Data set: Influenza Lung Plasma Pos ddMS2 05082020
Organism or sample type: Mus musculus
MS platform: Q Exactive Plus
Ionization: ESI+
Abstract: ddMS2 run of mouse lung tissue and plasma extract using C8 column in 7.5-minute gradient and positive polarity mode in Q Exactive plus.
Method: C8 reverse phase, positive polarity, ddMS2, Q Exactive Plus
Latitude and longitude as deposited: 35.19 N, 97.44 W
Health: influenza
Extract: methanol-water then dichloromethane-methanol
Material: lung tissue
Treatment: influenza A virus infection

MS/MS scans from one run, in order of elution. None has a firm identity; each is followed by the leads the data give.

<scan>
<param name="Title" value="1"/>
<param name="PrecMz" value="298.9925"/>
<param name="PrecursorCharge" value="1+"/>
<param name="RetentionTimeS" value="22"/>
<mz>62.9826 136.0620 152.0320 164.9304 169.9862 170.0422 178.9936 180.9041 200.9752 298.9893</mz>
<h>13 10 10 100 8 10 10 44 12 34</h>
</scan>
Reads as iron adduct ion (FeC13H11N2OS+).

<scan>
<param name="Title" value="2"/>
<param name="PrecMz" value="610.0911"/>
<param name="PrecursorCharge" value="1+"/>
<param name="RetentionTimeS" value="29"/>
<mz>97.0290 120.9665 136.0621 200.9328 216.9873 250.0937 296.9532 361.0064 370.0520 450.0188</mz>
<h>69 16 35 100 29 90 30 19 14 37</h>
<label>"C5H5O2+" "" "C5H6N5+" "" "" "" "" "" "" ""</label>
</scan>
Composition C17H27N5NaO14P2+; not identified further. Likely class: Purine nucleotides.

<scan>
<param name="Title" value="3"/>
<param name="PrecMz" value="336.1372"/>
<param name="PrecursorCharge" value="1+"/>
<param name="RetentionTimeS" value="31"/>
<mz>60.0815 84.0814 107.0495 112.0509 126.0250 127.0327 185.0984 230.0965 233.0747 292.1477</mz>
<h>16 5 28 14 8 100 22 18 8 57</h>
<label>"C3H10N+" "C5H10N+" "C7H7O+" "C4H6N3O+" "" "C5H7N2S+" "" "C9H16N3O2S+" "C12H13N2OS+" "C15H22N3OS+ (loss of CO2)"</label>
</scan>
Ion formula probably C16H22N3O3S+.
Ranked candidates for C16H21N3O3S [M+H]+: 0.15 C[N+](C)(C)C(Cc1cnc(SCc2ccc(O)cc2)[nH]1)C(=O)[O-] (in silico); 0.85 something else

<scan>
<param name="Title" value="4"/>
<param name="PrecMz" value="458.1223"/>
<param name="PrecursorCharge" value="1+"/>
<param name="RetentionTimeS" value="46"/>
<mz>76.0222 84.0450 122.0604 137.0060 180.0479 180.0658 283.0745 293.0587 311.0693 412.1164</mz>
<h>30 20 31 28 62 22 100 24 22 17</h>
<label>"C2H6NS+" "C4H6NO+" "C7H8NO+" "C7H5OS+" "C9H10NOS+" "C9H10NO3+" "" "C10H15NO7S+•" "" ""</label>
</scan>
C18H24N3O9S+; most likely C18H23N3O9S as [M+H]+. No structure assigned. Likely class: Carboxylic acids and derivatives.

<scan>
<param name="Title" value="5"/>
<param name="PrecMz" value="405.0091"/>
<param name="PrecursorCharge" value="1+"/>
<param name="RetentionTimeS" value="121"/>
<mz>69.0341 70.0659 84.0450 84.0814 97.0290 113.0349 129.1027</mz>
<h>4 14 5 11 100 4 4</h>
<label>"C4H5O+" "C4H8N+" "C4H6NO+" "C5H10N+" "C5H5O2+" "C4H5N2O2+ from *n1ccc(=O)[nH]c1=O" "C6H13N2O+"</label>
</scan>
Likely Uridine 5'-diphosphate, O=c1ccn(C2OC(COP(=O)(O)OP(=O)(O)O)C(O)C2O)c(=O)[nH]1 (C9H14N2O12P2, [M+H]+). Likely class: Pyrimidine nucleotides.
Ranked candidates for C9H14N2O12P2 [M+H]+: 0.73 Uridine 5'-diphosphate, O=c1ccn(C2OC(COP(=O)(O)OP(=O)(O)O)C(O)C2O)c(=O)[nH]1; 0.27 something else

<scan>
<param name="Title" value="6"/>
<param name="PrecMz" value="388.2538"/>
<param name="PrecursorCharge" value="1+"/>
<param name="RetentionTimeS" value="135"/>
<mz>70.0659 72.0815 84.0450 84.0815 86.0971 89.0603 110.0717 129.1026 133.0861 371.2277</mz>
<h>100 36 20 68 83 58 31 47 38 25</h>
<label>"" "" "" "" "" "C4H9O2+" "" "" "C6H13O3+" "C16H35O9+ (loss of NH3)"</label>
</scan>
Composition C16H38NO9+; not identified further. Likely class: Organooxygen compounds. A better scan would help confirm this.

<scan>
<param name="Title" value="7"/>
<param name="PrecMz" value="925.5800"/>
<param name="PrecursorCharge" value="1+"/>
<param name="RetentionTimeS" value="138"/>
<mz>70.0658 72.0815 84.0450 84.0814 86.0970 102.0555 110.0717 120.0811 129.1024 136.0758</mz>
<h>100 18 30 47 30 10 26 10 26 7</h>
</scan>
By mass alone: 120.0811 C8H10N+, 110.0717 C5H8N3+, 102.0555 C4H8NO2+, 86.0970 C5H12N+, 84.0814 C5H10N+, 84.0450 C4H6NO+, 72.0815 C4H10N+, 70.0658 C4H8N+. Commonly read as 110.0717 (histidine immonium), 86.0970 (leucine or isoleucine immonium), 84.0814 (lysine or pipecolate immonium), though other structures fit. No confident formula. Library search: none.

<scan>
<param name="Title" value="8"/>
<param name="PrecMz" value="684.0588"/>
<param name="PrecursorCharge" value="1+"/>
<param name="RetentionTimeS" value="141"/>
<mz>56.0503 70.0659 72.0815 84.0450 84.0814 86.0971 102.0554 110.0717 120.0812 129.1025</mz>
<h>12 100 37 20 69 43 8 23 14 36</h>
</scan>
By mass alone: 120.0812 C8H10N+, 110.0717 C5H8N3+, 102.0554 C4H8NO2+, 86.0971 C5H12N+, 84.0814 C5H10N+, 84.0450 C4H6NO+, 72.0815 C4H10N+, 70.0659 C4H8N+, 56.0503 C3H6N+. Commonly read as 110.0717 (histidine immonium), 86.0971 (leucine or isoleucine immonium), 84.0814 (lysine or pipecolate immonium), though other structures fit. No confident formula. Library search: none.

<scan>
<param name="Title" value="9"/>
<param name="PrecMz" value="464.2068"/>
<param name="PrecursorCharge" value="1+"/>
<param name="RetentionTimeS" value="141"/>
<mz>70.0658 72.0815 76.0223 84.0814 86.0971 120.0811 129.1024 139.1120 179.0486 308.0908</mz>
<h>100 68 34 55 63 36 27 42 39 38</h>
<label>"C4H8N+" "C4H10N+" "C2H6NS+" "C5H10N+" "C5H12N+" "C8H10N+" "C6H13N2O+" "C9H15O+" "" ""</label>
</scan>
Likely 4-hydroxynonenal glutathione, CCCCCC(O)C(CC=O)SCC(NC(=O)CCC(N)C(=O)O)C(=O)NCC(=O)O or a close isomer (C19H33N3O8S, [M+H]+). Likely class: Carboxylic acids and derivatives. A better scan would help confirm this.
Ranked candidates for C19H33N3O8S [M+H]+: 0.30 GSHNA, CCCCCC1OC(O)CC1SCC(NC(=O)CCC(N)C(=O)O)C(=O)NCC(=O)O; 0.24 4-hydroxynonenal glutathione, CCCCCC(O)C(CC=O)SCC(NC(=O)CCC(N)C(=O)O)C(=O)NCC(=O)O; 0.46 something else

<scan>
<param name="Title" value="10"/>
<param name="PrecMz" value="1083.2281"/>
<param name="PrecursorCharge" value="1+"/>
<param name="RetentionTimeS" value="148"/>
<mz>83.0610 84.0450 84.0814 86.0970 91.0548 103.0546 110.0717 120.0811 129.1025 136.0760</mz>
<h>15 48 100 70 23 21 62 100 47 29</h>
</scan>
By mass alone: 120.0811 C8H10N+, 110.0717 C5H8N3+, 103.0546 C8H7+, 91.0548 C7H7+, 86.0970 C5H12N+, 84.0814 C5H10N+, 84.0450 C4H6NO+, 83.0610 C4H7N2+. Commonly read as 120.0811 (phenylalanine immonium), 110.0717 (histidine immonium), 91.0548 (benzyl or tropylium), though other structures fit. No confident formula. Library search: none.

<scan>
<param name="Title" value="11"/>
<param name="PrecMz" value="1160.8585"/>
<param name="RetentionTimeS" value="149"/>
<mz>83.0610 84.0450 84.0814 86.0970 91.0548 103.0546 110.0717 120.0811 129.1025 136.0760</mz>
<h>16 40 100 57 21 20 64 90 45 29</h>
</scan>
By mass alone: 120.0811 C8H10N+, 110.0717 C5H8N3+, 103.0546 C8H7+, 91.0548 C7H7+, 86.0970 C5H12N+, 84.0814 C5H10N+, 84.0450 C4H6NO+, 83.0610 C4H7N2+. Commonly read as 120.0811 (phenylalanine immonium), 110.0717 (histidine immonium), 91.0548 (benzyl or tropylium), though other structures fit. No confident formula. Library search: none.

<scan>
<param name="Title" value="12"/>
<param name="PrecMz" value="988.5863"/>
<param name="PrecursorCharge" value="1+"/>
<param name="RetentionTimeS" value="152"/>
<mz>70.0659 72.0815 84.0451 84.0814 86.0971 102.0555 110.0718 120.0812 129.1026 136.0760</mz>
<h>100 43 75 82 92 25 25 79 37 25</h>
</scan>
By mass alone: 120.0812 C8H10N+, 110.0718 C5H8N3+, 102.0555 C4H8NO2+, 86.0971 C5H12N+, 84.0814 C5H10N+, 84.0451 C4H6NO+, 72.0815 C4H10N+, 70.0659 C4H8N+. Commonly read as 120.0812 (phenylalanine immonium), 110.0718 (histidine immonium), 86.0971 (leucine or isoleucine immonium), though other structures fit. No confident formula. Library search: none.

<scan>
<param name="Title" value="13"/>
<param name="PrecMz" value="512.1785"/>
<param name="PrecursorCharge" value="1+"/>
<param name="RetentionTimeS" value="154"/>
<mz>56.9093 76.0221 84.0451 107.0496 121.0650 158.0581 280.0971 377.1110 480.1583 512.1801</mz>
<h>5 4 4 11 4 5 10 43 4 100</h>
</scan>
By mass alone: 107.0496 C7H7O+, 84.0451 C4H6NO+. No confident formula. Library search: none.

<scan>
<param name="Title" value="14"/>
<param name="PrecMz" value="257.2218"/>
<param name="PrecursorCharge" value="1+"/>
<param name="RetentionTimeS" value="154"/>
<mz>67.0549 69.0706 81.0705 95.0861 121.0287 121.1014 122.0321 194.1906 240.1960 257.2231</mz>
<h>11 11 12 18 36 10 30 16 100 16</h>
<label>"C5H7+" "C5H9+" "C6H9+" "C7H11+" "" "C9H13+" "" "C13H24N+ (loss of CH5NO2)" "C14H26NO2+ (loss of NH3)" "C14H29N2O2+ precursor"</label>
</scan>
Ion formula probably C14H29N2O2+.
Ranked candidates for C14H28N2O2 [M+H]+: 0.46 tetradecanediamide, NC(=O)CCCCCCCCCCCCC(N)=O; 0.54 something else

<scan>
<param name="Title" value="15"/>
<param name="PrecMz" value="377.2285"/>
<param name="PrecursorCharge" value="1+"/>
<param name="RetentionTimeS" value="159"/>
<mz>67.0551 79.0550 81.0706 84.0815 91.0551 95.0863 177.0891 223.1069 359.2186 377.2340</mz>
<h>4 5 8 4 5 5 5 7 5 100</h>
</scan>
Ranked ion formulas (unconfirmed): C17H33N2O7+ 0.73. Top candidate: [M+H]+ of C17H32N2O7. Assuming C17H33N2O7+: peaks explained: 359.2186 C17H31N2O6+, 95.0863 C7H11+, 91.0551 C7H7+, 84.0815 C5H10N+, 81.0706 C6H9+, 79.0550 C6H7+, 67.0551 C5H7+. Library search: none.

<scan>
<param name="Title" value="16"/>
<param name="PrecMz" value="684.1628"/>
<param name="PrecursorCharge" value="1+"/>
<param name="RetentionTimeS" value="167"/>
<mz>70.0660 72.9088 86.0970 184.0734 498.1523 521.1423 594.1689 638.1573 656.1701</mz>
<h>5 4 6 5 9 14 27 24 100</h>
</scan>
Precursor loses CO to 656.1701. By mass alone: 86.0970 C5H12N+. No confident formula. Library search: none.

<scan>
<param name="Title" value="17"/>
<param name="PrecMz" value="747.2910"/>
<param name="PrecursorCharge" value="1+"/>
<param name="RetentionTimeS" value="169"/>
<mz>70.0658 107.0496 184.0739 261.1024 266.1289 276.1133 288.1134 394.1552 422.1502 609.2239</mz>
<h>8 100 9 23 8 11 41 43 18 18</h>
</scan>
By mass alone: 107.0496 C7H7O+, 70.0658 C4H8N+. No confident formula. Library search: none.

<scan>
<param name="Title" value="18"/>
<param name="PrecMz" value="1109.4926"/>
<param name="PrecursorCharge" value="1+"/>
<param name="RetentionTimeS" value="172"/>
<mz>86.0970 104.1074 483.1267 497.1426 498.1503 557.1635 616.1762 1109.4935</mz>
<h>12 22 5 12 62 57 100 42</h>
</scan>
By mass alone: 104.1074 C5H14NO+, 86.0970 C5H12N+. Commonly read as 104.1074 (choline), though other structures fit. No confident formula. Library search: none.

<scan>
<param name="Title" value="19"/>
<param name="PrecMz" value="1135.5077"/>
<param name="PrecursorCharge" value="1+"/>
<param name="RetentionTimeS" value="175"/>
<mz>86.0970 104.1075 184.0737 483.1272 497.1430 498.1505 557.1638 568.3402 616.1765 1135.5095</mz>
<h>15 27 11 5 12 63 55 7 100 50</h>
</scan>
By mass alone: 104.1075 C5H14NO+, 86.0970 C5H12N+. Commonly read as 104.1075 (choline), though other structures fit. No confident formula. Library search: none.

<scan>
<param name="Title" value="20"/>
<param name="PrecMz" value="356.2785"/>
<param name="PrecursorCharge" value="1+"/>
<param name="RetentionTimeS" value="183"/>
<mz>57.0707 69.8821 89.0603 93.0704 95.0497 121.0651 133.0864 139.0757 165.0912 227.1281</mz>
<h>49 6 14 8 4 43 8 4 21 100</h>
<label>"C4H9+ from *C(C)(C)C" "" "" "C7H9+" "C6H7O+" "C8H9O+" "" "C8H11O2+" "C10H13O2+" "C12H19O4+ from *c1ccc(OCCOCCOCCO)cc1"</label>
</scan>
Likely CC(C)(C)CC(C)(C)c1ccc(OCCOCCOCCO)cc1 (C20H34O4, [M+NH4]+). Likely class: Benzene and substituted derivatives.
Ranked candidates for C20H34O4 [M+NH4]+: 0.73 CC(C)(C)CC(C)(C)c1ccc(OCCOCCOCCO)cc1; 0.27 something else

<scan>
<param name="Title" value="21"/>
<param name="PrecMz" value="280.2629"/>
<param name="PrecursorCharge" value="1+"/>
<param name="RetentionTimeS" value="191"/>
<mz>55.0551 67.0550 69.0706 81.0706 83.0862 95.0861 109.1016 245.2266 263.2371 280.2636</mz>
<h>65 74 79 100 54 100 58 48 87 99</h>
<label>"C4H7+" "C5H7+" "C5H9+" "C6H9+" "C6H11+" "C7H11+" "C8H13+" "C18H29+ (loss of H2O + NH3)" "C18H31O+ (loss of NH3)" "C18H34NO+ precursor"</label>
</scan>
A weak lead: FA 18:2 amide, C18H33NO, [M+H]+.

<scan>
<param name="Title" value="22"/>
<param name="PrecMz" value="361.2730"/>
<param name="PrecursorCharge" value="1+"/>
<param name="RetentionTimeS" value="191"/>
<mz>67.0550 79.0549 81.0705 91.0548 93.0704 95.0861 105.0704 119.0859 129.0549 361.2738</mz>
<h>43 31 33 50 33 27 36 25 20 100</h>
<label>"C5H7+" "C6H7+" "C6H9+" "C7H7+" "C7H9+" "C7H11+" "C8H9+" "C9H11+" "C6H9O3+" "C23H37O3+ precursor"</label>
</scan>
Probably MG 20:4, C23H38O4, as [M+H-H2O]+.

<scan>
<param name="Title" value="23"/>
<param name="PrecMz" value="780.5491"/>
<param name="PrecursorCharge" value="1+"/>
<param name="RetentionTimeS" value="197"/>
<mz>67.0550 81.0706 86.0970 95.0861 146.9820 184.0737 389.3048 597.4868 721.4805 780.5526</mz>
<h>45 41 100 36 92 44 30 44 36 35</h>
<label>"C5H7+" "C6H9+" "C5H12N+" "C7H11+" "C2H5NaO4P+" "" "C23H42NaO3+" "" "C39H71NaO8P+ (loss of C3H9N)" "C42H80NNaO8P+ precursor"</label>
</scan>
C42H80NNaO8P+; most likely C42H80NO8P as [M+Na]+. No structure assigned. Likely class: Glycerophospholipids.

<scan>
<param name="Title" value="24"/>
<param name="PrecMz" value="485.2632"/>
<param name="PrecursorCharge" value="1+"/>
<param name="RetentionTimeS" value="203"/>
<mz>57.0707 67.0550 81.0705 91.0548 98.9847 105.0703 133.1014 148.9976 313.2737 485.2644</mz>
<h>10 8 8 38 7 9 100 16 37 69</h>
<label>"C4H9+" "C5H7+" "C6H9+" "C7H7+" "" "C8H9+" "C10H13+" "C2H7NaO4P+" "C19H37O3+" "C23H43NaO7P+ precursor"</label>
</scan>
C23H43NaO7P+; most likely C23H43O7P as [M+Na]+. No structure assigned.
Ranked candidates for C23H43O7P [M+Na]+: 0.44 CCCCCC=CCC=CCCCCCCCC(=O)OCC(O)COP(=O)(O)OCC; 0.03 CCCCCC=CCC=CCCCCCCCC(=O)OC(CO)COP(=O)(O)OCC (in silico); 0.53 something else

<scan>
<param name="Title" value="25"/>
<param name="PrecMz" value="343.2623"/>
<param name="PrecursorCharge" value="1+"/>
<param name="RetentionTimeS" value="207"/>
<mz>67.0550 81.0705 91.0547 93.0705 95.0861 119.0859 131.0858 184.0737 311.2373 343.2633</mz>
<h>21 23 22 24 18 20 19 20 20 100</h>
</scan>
Precursor loses CH4O to 311.2373. By mass alone: 131.0858 C10H11+, 119.0859 C9H11+, 95.0861 C7H11+, 93.0705 C7H9+, 91.0547 C7H7+, 81.0705 C6H9+, 67.0550 C5H7+. Commonly read as 91.0547 (benzyl or tropylium), though other structures fit. No confident formula. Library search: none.

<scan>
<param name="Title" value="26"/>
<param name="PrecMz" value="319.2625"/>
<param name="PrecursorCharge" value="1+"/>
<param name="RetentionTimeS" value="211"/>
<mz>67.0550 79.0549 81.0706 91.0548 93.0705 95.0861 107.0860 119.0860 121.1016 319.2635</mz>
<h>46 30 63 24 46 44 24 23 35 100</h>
<label>"C5H7+" "C6H7+" "C6H9+" "C7H7+" "C7H9+" "C7H11+" "C8H11+" "C9H11+" "C9H13+" "C21H35O2+ precursor"</label>
</scan>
A weak lead: FA 20:3;O methyl ester, C21H36O3, [M+H-H2O]+.

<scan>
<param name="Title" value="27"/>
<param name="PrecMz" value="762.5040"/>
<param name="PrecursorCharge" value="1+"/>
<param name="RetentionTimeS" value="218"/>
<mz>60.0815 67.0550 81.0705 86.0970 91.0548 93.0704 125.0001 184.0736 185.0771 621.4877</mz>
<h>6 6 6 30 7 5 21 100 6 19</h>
<label>"C3H10N+" "C5H7+" "C6H9+" "C5H12N+" "C7H7+" "C7H9+" "C2H6O4P+" "C5H15NO4P+" "" ""</label>
</scan>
Ion formula probably C43H73NO8P+. Likely class: Glycerophospholipids. A better scan would help confirm this.

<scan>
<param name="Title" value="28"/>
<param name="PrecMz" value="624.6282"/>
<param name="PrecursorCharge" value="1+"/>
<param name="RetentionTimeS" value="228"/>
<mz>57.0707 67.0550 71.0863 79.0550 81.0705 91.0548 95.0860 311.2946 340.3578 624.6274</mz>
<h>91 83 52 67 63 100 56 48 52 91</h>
<label>"C4H9+" "C5H7+" "C5H11+" "C6H7+" "C6H9+" "C7H7+" "C7H11+" "C20H39O2+" "C22H46NO+" "C40H82NO3+ precursor"</label>
</scan>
Ion formula probably C40H82NO3+.

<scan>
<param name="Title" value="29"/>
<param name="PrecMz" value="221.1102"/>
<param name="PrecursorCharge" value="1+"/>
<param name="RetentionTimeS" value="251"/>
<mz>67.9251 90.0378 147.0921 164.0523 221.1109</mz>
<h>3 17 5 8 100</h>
<label>"" "C3H8NS+" "C9H11N2+ (loss of C3H6S)" "" "C12H17N2S+ precursor"</label>
</scan>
Likely Xylazine, Cc1cccc(C)c1NC1=NCCCS1 (C12H16N2S, [M+H]+). Likely class: Benzene and substituted derivatives.
Ranked candidates for C12H16N2S [M+H]+: 0.88 Xylazine, Cc1cccc(C)c1NC1=NCCCS1; 0.03 N-(2,3-dimethylphenyl)-5,6-dihydro-4H-1,3-thiazin-2-amine, Cc1cccc(NC2=NCCCS2)c1C; 0.09 something else

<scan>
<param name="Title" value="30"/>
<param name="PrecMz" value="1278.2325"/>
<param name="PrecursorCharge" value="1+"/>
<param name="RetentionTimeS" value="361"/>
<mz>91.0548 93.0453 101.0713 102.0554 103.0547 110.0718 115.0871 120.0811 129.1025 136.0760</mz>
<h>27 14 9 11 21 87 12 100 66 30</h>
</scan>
By mass alone: 120.0811 C8H10N+, 115.0871 C5H11N2O+, 110.0718 C5H8N3+, 103.0547 C8H7+, 102.0554 C4H8NO2+, 101.0713 C4H9N2O+, 93.0453 C5H5N2+, 91.0548 C7H7+. Commonly read as 120.0811 (phenylalanine immonium), 110.0718 (histidine immonium), 91.0548 (benzyl or tropylium), though other structures fit. No confident formula. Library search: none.

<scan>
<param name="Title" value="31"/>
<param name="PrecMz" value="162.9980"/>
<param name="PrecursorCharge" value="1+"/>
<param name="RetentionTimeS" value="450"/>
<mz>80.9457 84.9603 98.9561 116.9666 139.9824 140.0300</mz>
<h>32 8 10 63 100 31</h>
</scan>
Reads as inorganic or metal-containing ion. A better scan would help confirm this.

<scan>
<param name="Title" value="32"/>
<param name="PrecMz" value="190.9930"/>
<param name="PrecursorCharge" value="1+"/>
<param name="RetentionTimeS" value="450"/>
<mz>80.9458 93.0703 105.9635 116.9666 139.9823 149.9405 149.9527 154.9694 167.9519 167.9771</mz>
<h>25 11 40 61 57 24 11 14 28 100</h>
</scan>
Reads as inorganic or metal-containing ion.
